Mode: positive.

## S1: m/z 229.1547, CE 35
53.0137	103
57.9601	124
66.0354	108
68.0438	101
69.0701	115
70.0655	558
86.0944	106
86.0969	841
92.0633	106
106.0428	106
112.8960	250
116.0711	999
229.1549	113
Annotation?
Ion C11H21N2O3+, likely [M+H]+ of C11H20N2O3; structure open. Estimated probability 0.72. It comes off at 4.2 min.
Peaks:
- 53.0137 C2HN2+ (loss of C9H20O3)
- 69.0701 C5H9+ (loss of C6H12N2O3)
- 70.0655 C4H8N+ (loss of C7H13NO3)
- 86.0969 C5H12N+ (loss of C6H9NO3)
- 92.0633 C7H8+•
- 116.0711 C5H10NO2+ (loss of C6H11NO)
- 229.1549 C11H21N2O3+ (precursor)
Chance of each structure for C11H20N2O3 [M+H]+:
- H-Ile-Pro-OH, CCC(C)C(N)C(=O)N1CCCC1C(=O)O (0.05)
- Leucylproline, CC(C)CC(N)C(=O)N1CCCC1C(=O)O (0.05)
- none of these (0.90)

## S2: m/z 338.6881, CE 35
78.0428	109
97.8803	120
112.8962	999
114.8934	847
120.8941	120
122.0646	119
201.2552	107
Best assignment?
Likely inorganic or metal-containing ion. Estimated probability 0.65. It comes off at 4.2 min.

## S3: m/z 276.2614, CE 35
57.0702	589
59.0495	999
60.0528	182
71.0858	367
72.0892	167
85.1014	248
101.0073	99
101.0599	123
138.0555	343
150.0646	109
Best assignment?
Ion C16H35O3+, likely [M+H]+ of C16H34O3; structure open. What was isolated is the M+1 isotope of that ion. Estimated probability 0.91. It comes off at 4.2 min.

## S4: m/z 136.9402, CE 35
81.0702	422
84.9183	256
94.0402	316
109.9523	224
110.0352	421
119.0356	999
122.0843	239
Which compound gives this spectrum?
Unassigned. It comes off at 4.2 min.

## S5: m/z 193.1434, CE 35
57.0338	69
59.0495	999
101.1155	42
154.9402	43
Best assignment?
Ion C9H21O4+, likely [M+H]+ of C9H20O4; structure open. Estimated probability 0.77. It comes off at 4.2 min.
Peaks:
- 57.0338 C3H5O+ (loss of C6H16O3)
- 59.0495 C3H7O+ (loss of C6H14O3)
Chance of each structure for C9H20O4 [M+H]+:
- 2-[2-(2-hydroxypropoxy)propoxy]propan-1-ol, CC(O)COC(C)COC(C)CO (0.28)
- CC(CO)OCCCOCCCO (in silico) (0.04)
- CCOCCC(OCC)OCCO (in silico) (0.03)
- none of these (0.65)

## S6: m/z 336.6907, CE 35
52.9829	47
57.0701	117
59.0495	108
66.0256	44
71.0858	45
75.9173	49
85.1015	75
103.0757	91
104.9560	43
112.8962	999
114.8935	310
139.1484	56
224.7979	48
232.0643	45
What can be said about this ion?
Likely inorganic or metal-containing ion. Estimated probability 0.80. It comes off at 4.2 min.

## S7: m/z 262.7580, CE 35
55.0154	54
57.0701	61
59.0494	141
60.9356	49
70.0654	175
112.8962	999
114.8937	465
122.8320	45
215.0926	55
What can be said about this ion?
Unassigned. It comes off at 4.2 min.

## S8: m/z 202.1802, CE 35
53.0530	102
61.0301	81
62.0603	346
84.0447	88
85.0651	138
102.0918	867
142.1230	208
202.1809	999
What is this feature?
Likely 4-Hydroxy-1-(2-hydroxyethyl)-2,2,6,6-tetramethylpiperidine, CC1(C)CC(O)CC(C)(C)N1CCO (C11H23NO2, [M+H]+). Estimated probability 0.75. It comes off at 4.2 min.
Peaks:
- 62.0603 C2H8NO+ (loss of C9H16O)
- 84.0447 C4H6NO+ (loss of C7H18O)
- 85.0651 C5H9O+ (loss of C6H15NO)
- 102.0918 C5H12NO+ (loss of C6H12O)
- 142.1230 C8H16NO+ (loss of C3H8O)
- 202.1809 C11H24NO2+ (precursor)
Chance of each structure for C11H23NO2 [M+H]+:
- 4-Hydroxy-1-(2-hydroxyethyl)-2,2,6,6-tetramethylpiperidine, CC1(C)CC(O)CC(C)(C)N1CCO (0.75)
- 1-(2-hydroxyethyl)-2,2,5,6-tetramethylpiperidin-4-ol, CC1C(O)CC(C)(C)N(CCO)C1C (0.04)
- 1-(2-hydroxyethyl)-2,2,5,5-tetramethylpiperidin-4-ol, CC1(C)CN(CCO)C(C)(C)CC1O (0.04)
- none of these (0.17)

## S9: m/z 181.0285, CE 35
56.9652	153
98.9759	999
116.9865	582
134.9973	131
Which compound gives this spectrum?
Likely inorganic or metal-containing ion. Estimated probability 0.80. It comes off at 4.2 min.

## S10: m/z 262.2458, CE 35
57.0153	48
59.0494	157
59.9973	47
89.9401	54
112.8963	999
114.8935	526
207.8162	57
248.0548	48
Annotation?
Composition C15H33O3+; not identified further. What was isolated is the M+1 isotope of that ion. The spectrum may be mixed. It comes off at 4.2 min.

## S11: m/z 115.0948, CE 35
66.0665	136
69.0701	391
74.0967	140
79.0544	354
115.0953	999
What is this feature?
Tentatively Caprolactam, OC1=NCCCCC1 (C6H11NO, [M+H]+). What was isolated is the M+1 isotope of that ion. Estimated probability 0.68. The spectrum may be mixed. It comes off at 4.2 min.

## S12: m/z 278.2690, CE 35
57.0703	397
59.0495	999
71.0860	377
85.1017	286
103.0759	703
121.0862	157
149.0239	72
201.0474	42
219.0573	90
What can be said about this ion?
Tentatively 1-[2-(2-methoxyethoxy)ethoxy]decane, CCCCCCCCCCOCCOCCOC or a related isomer (C15H32O3, [M+NH4]+). Estimated probability 0.52. It comes off at 4.2 min.
Peaks:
- 57.0703 C4H9+
- 59.0495 C3H7O+
- 71.0860 C5H11+
- 85.1017 C6H13+ (loss of C9H23NO3)
- 103.0759 C5H11O2+ (loss of C10H25NO)
- 121.0862 C5H13O3+ (loss of C10H23N)
Chance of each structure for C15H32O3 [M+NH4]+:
- 1-[2-(2-methoxyethoxy)ethoxy]decane, CCCCCCCCCCOCCOCCOC (0.52)
- 2-(1-decoxypropan-2-yloxy)ethanol, CCCCCCCCCCOCC(C)OCCO (0.04)
- none of these (0.44)

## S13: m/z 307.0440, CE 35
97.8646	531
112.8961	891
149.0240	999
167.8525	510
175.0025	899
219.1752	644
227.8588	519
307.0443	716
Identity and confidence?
Composition C10H12KN4O5+; not identified further. This ion alone may not settle the call. Much of the strong signal is not assigned to this ion. It comes off at 4.2 min.

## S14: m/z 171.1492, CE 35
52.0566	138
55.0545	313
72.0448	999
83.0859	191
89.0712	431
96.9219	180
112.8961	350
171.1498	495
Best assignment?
Tentatively 3-Cyclohexyl-1,1-dimethylurea, CN(C)C(=O)NC1CCCCC1 (C9H18N2O, [M+H]+). Estimated probability 0.59. It comes off at 4.2 min.
Peaks:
- 55.0545 C4H7+ (loss of C5H12N2O)
- 72.0448 C3H6NO+ (loss of C6H13N)
- 83.0859 C6H11+ (loss of C3H8N2O)
- 89.0712 C3H9N2O+ (loss of C6H10)
- 171.1498 C9H19N2O+ (precursor)
Chance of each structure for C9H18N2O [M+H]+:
- 3-Cyclohexyl-1,1-dimethylurea, CN(C)C(=O)NC1CCCCC1 (0.59)
- N,N,4,4,6-pentamethyl-5,6-dihydro-1,3-oxazin-2-amine, CC1CC(C)(C)N=C(N(C)C)O1 (0.05)
- none of these (0.36)

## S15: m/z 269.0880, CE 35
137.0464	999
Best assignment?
Tentatively Inosine, O=c1nc[nH]c2c1ncn2C1OC(CO)C(O)C1O (C10H12N4O5, [M+H]+). Estimated probability 0.55. It comes off at 4.2 min.
Peaks:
- 137.0464 C5H5N4O+ (loss of C5H8O4)
Chance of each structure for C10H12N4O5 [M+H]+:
- Inosine, O=c1nc[nH]c2c1ncn2C1OC(CO)C(O)C1O (0.55)
- Allopurinol riboside, OCC1OC(n2ncc3c(O)ncnc32)C(O)C1O (0.10)
- none of these (0.35)

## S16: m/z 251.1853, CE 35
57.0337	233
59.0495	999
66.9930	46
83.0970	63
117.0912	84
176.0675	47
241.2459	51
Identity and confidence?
Tentatively Tetrapropylene glycol, CC(O)COC(C)COC(C)COC(C)CO or a related isomer (C12H26O5, [M+H]+). Class: Organooxygen compounds. Estimated probability 0.51. It comes off at 4.3 min.
Peaks:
- 57.0337 C3H5O+ (loss of C9H22O4)
- 59.0495 C3H7O+ (loss of C9H20O4)
- 117.0912 C6H13O2+ (loss of C6H14O3)
Chance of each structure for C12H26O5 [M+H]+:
- Tetrapropylene glycol, CC(O)COC(C)COC(C)COC(C)CO (0.38)
- CC(O)COCC(C)OC(C)COCC(C)O (0.07)
- 1-[2-[2-(2-hydroxypropoxy)propoxy]propoxy]propan-2-ol, CC(O)COCC(C)OCC(C)OCC(C)O (0.06)
- 3-[3-[3-(3-hydroxypropoxy)propoxy]propoxy]propan-1-ol, OCCCOCCCOCCCOCCCO (0.04)
- none of these (0.45)

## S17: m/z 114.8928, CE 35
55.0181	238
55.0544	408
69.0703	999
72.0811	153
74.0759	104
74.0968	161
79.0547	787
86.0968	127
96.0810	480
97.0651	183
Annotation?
Unknown. The spectrum may be mixed. It comes off at 4.3 min.

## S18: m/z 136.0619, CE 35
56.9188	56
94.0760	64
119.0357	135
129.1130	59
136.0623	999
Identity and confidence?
Composition C5H6N5+; not identified further. It comes off at 4.3 min.

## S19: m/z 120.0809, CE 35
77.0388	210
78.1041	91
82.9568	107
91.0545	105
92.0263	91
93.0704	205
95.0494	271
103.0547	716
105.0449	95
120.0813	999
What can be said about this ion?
Neutral losses: NH3 to 103.0547, HCN to 93.0704. It comes off at 4.3 min.

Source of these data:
Organism or sample type: Vibrio cholerae
Mass spectrometer: Thermo Fusion Orbitrap
This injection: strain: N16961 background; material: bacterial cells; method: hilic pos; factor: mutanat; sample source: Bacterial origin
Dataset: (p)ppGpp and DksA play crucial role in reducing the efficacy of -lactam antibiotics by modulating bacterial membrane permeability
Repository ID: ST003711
